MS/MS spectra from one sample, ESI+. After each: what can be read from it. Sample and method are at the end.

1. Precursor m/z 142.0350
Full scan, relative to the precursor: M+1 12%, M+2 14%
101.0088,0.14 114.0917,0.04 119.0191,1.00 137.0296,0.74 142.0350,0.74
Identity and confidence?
Probably not a sample metabolite as such: magnesium adduct ion, MgC4H8NO3+. A better scan would help confirm this. Confidence 0.93. RT 2 s.

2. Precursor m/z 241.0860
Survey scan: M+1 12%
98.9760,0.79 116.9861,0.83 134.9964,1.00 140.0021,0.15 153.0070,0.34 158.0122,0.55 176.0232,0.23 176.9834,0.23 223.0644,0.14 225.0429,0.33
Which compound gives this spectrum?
Probably not a sample metabolite as such: calcium adduct ion, CaC9H17N2O3+. Confidence 0.76. RT 2 s.

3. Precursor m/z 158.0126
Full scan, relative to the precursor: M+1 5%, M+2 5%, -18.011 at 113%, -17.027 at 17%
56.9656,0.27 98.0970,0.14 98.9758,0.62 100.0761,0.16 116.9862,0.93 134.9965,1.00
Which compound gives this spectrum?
Probably not a sample metabolite as such: calcium adduct ion, CaC4H8NO3+. Confidence 0.91. RT 3 s.

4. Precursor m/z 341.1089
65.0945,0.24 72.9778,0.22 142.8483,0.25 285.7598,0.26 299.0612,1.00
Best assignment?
Ion formula probably C12H21O11+. Confidence 0.60. RT 3 s.
Peak formulas, by exact mass: 299.0612: C9H15O11+ (C3H6 lost)

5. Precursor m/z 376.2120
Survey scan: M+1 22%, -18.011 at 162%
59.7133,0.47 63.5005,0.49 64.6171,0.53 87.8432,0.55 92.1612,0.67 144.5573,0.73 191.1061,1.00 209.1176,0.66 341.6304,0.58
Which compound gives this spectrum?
Ion formula C21H30NO5+; adduct and structure open. A better scan would help confirm this. Some main peaks are unassigned, so the spectrum may be mixed. RT 3 s.

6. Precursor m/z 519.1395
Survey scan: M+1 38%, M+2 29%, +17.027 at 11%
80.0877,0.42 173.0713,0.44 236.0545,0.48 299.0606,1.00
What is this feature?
Reads as siloxane background ion. A better scan would help confirm this. Confidence 0.93. RT 3 s.

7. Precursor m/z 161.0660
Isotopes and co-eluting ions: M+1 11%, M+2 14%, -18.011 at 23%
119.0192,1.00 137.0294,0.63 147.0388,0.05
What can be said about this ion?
Probably not a sample metabolite as such: magnesium adduct ion, MgC5H13O4+. A better scan would help confirm this. Confidence 0.79. RT 4 s.

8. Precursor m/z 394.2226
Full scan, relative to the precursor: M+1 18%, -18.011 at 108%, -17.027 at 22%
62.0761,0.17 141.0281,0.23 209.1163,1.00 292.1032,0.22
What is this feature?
Ion formula C21H32NO6+; adduct and structure open. A better scan would help confirm this. RT 4 s.

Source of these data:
Organism: Homo sapiens
Mass spectrometer: Thermo Scientific Q Exactive Orbitrap
This injection: method: lipidomics positive mode; clinical group: secondary progressive multiple sclerosis; time: 6 months after transplantation; material: cerebrospinal fluid; treatment: intracerebroventricular transplantation of allogeneic neural stem cells; time group: FU6
Title: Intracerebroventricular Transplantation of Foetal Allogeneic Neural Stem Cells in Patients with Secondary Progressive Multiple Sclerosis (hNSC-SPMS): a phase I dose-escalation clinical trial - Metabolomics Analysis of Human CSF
